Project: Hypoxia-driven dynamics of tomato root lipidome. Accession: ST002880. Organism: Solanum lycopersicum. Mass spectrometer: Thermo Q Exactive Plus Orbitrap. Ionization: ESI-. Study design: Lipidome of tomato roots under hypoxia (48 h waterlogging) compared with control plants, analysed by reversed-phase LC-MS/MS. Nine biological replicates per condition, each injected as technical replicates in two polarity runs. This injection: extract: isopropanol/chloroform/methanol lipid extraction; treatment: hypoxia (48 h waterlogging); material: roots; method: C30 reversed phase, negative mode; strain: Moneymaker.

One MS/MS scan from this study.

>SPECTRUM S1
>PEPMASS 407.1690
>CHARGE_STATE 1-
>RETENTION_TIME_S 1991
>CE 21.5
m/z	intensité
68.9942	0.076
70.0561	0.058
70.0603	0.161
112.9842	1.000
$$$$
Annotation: Composition C19H26F3O6-; not identified further. This ion alone may not settle the call.
